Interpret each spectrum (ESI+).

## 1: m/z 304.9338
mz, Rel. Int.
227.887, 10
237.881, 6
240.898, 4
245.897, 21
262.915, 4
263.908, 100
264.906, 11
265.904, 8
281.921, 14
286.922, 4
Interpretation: Likely inorganic or metal-containing ion. Confidence 0.80. RT 10.5 min.

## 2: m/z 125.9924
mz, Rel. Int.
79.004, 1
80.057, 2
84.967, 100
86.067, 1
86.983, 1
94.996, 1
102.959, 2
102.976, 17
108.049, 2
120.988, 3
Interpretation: Likely inorganic or metal-containing ion. Confidence 0.80. RT 10.5 min.

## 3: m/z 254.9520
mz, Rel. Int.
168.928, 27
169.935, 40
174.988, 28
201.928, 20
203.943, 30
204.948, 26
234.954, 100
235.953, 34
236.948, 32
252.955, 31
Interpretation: Likely inorganic or metal-containing ion. This scan alone may not settle the call. Confidence 0.78. RT 10.5 min.

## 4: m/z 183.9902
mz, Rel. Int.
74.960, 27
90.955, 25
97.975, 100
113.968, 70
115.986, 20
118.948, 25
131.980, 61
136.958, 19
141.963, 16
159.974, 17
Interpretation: Likely inorganic or metal-containing ion. Confidence 0.80. RT 10.3 min.

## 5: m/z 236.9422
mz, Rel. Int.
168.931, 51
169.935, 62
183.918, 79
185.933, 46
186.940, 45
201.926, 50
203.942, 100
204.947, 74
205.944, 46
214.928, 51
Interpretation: Likely inorganic or metal-containing ion. This scan alone may not settle the call. Confidence 0.78. RT 10.3 min.

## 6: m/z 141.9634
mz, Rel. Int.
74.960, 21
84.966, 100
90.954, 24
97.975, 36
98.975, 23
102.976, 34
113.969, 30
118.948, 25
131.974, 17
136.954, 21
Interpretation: Likely inorganic or metal-containing ion. This scan alone may not settle the call. Confidence 0.78. RT 10.4 min.

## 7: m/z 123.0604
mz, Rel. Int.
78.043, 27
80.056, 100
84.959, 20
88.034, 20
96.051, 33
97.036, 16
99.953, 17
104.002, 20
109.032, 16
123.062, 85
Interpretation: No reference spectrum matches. Formula: undetermined. Neutral losses: HCN to 96.051, HNCO to 80.056. RT 10.3 min.

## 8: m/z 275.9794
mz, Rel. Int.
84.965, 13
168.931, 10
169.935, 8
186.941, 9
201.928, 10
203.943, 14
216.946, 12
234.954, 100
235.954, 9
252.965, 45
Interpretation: Likely inorganic or metal-containing ion. This scan alone may not settle the call. Confidence 0.78. RT 10.4 min.

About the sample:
Instrument: impact
Sample: method: organic extract, LC-MS positive; run type: pooled QC
Data set: Leishmania major ear infection Apr 2017
